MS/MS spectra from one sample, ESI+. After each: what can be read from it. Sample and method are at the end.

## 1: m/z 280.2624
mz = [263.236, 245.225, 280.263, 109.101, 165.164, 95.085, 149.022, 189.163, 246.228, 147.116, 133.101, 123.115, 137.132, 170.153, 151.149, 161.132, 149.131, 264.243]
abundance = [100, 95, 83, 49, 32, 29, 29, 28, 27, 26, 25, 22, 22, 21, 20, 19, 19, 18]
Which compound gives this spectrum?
Probably FA 18:2 amide, C18H33NO, as [M+H]+. Estimated probability 0.70. Retention 407 s.
Peak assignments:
- 280.263 precursor
- 263.236 C18H31O+
- 245.225 C18H29+
- 170.153 C10H20NO+
- 165.164 C12H21+
- 151.149 C11H19+
- 149.131 C11H17+
- 147.116 C11H15+
- 137.132 C10H17+
- 133.101 C10H13+
- 123.115 C9H15+
- 109.101 C8H13+
- 95.085 C7H11+

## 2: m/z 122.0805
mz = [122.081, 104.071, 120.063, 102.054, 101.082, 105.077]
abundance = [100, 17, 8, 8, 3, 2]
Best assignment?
Ion C4H12NO3+, likely [M+H]+ of C4H11NO3; structure open. Retention 13 s.

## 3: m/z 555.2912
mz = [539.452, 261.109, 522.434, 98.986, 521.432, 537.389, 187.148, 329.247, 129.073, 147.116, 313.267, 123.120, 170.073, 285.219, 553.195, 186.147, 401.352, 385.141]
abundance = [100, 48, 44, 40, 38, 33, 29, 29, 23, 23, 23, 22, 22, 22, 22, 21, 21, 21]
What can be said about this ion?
Ion formula probably C25H48O11P+. Another ion of the same compound would help confirm this. Some main peaks are unassigned, so the spectrum may be mixed. Retention 353 s.

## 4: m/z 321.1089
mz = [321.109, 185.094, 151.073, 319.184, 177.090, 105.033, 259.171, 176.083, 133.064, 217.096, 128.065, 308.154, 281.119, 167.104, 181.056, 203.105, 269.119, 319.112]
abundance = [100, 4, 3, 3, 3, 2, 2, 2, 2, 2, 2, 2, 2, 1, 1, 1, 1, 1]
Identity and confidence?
[M+Na]+ of C18H18O4, probably 4-benzoyloxybutyl benzoate, O=C(OCCCCOC(=O)c1ccccc1)c1ccccc1. Retention 315 s.

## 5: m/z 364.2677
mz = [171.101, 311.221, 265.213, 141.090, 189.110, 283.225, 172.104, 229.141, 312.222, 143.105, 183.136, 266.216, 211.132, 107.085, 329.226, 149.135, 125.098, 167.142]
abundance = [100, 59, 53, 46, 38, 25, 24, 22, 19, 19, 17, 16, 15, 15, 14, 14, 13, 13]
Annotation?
Ion formula probably C18H38NO6+. Estimated probability 0.58. Retention 219 s.
Peak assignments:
- 311.221 C18H31O4+
- 283.225 C17H31O3+
- 265.213 C17H29O2+
- 189.110 C9H17O4+
- 183.136 C11H19O2+
- 171.101 C9H15O3+
- 167.142 C11H19O+
- 143.105 C8H15O2+
- 141.090 C8H13O2+
- 107.085 C8H11+

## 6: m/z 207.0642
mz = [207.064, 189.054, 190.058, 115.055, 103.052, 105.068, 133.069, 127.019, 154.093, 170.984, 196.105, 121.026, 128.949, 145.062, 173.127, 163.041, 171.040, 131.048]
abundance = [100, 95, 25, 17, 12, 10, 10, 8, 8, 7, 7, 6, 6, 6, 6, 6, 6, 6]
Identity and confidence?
Ion formula probably C11H11O4+. Estimated probability 0.58. Retention 221 s.
Peak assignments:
- 207.064 precursor
- 189.054 C11H9O3+
- 131.048 C9H7O+
- 121.026 C7H5O2+
- 115.055 C9H7+
- 105.068 C8H9+
- 103.052 C8H7+

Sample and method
Sample origin: Homo sapiens
Acquired on: maXis
Material: skin swab
Data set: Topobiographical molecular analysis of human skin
